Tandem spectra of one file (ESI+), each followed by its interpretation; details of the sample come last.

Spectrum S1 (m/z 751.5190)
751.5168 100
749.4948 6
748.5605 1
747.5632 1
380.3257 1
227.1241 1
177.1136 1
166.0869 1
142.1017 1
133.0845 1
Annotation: Tentative composition C43H77O6P2+. A better scan would help confirm this. Retention time: 378 s.

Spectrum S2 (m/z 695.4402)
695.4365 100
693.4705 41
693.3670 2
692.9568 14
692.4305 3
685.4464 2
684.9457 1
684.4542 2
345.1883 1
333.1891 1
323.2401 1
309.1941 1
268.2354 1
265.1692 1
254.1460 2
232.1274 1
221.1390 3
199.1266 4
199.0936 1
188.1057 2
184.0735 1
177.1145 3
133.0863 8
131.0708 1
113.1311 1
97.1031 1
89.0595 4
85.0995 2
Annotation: Low-mass fragments fit 133.0863 C6H13O3+, 89.0595 C4H9O2+. Possible markers: 133.0863 (polyethylene glycol unit). Retention time: 371 s.

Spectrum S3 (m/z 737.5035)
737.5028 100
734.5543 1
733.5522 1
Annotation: Tentative composition C36H74NaO13+. A better scan would help confirm this. Retention time: 381 s.

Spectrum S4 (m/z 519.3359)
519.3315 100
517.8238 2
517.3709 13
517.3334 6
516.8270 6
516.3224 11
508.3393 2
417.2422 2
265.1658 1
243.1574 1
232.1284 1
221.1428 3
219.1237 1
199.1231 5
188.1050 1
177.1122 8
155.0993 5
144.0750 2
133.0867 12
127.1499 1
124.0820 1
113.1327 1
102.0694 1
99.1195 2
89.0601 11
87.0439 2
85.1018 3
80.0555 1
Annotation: Low-mass fragments fit 113.1327 C8H17+, 89.0601 C4H9O2+, 87.0439 C4H7O2+, 85.1018 C6H13+. Possible markers: 89.0601 (polyethylene glycol unit). Retention time: 376 s.

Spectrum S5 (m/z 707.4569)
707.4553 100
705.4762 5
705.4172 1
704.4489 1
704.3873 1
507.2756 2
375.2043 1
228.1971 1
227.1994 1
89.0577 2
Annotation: Tentative composition C34H68NaO13+. A better scan would help confirm this. Retention time: 366 s.

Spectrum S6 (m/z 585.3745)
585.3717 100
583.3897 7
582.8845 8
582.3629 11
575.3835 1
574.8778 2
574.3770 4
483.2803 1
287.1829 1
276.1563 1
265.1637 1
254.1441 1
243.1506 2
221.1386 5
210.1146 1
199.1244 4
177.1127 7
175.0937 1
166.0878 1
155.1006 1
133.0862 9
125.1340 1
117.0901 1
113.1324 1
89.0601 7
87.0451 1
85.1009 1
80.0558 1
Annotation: Tentative composition C33H54NaO7+. A better scan would help confirm this. Retention time: 374 s.

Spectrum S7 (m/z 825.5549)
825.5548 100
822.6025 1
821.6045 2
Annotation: Tentative composition C40H82NaO15+. Another ion of the same compound would help confirm this. Retention time: 381 s.

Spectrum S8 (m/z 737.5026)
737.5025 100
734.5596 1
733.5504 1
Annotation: Tentative composition C36H74NaO13+. A better scan would help confirm this. Retention time: 381 s.

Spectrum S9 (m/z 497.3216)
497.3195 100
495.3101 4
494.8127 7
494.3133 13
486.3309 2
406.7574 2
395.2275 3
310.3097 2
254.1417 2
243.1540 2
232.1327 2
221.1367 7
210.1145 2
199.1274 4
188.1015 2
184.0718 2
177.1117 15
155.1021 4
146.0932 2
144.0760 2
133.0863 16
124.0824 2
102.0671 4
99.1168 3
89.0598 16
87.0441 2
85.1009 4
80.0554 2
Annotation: Low-mass fragments fit 144.0760 C5H10N3O2+, 133.0863 C6H13O3+, 99.1168 C7H15+, 89.0598 C4H9O2+, 87.0441 C4H7O2+, 85.1009 C6H13+. Possible markers: 133.0863 (polyethylene glycol unit), 89.0598 (polyethylene glycol unit). Retention time: 378 s.

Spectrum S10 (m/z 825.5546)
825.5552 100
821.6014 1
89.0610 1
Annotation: Tentative composition C40H82NaO15+. Another ion of the same compound would help confirm this. Retention time: 380 s.

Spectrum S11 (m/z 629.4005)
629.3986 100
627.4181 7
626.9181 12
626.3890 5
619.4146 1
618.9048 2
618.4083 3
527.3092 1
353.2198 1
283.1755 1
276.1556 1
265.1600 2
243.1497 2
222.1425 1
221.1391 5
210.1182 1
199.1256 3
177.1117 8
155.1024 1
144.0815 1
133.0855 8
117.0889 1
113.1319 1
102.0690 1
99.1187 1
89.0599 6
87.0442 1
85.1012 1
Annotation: Low-mass fragments fit 113.1319 C8H17+, 89.0599 C4H9O2+, 87.0442 C4H7O2+, 85.1012 C6H13+. Possible markers: 89.0599 (polyethylene glycol unit). Retention time: 374 s.

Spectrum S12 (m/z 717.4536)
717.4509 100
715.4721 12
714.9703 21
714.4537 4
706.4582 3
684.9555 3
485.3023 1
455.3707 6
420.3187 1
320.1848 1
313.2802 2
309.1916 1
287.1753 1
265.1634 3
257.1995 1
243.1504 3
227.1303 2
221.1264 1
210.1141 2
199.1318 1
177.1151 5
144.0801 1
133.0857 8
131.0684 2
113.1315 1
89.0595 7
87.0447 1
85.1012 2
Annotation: Low-mass fragments fit 144.0801 C10H10N+, 133.0857 C6H13O3+, 89.0595 C4H9O2+, 85.1012 C6H13+. Possible markers: 133.0857 (polyethylene glycol unit), 89.0595 (polyethylene glycol unit). Retention time: 370 s.

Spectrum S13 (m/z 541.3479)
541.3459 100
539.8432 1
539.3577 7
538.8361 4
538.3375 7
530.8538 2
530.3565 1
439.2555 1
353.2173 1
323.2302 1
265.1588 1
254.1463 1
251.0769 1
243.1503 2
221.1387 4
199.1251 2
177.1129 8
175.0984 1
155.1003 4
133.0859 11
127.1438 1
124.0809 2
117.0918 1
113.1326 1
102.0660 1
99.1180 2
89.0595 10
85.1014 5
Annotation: Low-mass fragments fit 133.0859 C6H13O3+, 113.1326 C8H17+, 102.0660 C3H8N3O+, 89.0595 C4H9O2+, 85.1014 C6H13+. Possible markers: 133.0859 (polyethylene glycol unit), 89.0595 (polyethylene glycol unit). Retention time: 375 s.

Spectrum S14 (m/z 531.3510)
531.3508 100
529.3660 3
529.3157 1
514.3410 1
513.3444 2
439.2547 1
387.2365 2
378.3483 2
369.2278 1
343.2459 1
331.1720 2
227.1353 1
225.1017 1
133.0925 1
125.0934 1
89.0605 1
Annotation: Tentative composition C26H52NaO9+. Another ion of the same compound would help confirm this. Retention time: 367 s.

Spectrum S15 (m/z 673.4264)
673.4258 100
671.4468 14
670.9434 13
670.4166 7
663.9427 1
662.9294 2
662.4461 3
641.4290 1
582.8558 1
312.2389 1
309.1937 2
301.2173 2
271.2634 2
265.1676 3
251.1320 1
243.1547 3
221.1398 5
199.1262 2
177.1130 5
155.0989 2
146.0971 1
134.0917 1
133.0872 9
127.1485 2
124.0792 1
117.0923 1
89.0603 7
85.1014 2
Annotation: Low-mass fragments fit 127.1485 C9H19+, 89.0603 C4H9O2+, 85.1014 C6H13+. Possible markers: 89.0603 (polyethylene glycol unit). Retention time: 372 s.

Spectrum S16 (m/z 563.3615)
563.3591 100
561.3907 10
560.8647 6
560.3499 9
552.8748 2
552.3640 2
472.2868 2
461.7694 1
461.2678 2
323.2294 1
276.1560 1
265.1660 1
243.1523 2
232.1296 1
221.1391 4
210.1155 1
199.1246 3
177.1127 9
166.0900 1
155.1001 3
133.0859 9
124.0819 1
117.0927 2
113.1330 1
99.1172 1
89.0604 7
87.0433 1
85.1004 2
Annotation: Low-mass fragments fit 133.0859 C6H13O3+, 113.1330 C8H17+, 99.1172 C7H15+, 87.0433 C4H7O2+, 85.1004 C6H13+. Possible markers: 133.0859 (polyethylene glycol unit). Retention time: 375 s.

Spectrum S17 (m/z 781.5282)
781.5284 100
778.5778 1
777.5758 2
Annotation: Tentative composition C38H78NaO14+. Another ion of the same compound would help confirm this. Retention time: 380 s.

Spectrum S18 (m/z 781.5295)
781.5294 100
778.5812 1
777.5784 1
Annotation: Tentative composition C38H78NaO14+. Another ion of the same compound would help confirm this. Retention time: 381 s.

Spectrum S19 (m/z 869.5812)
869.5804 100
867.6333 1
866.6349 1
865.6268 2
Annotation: Tentative composition C42H86NaO16+. Another ion of the same compound would help confirm this. Retention time: 380 s.
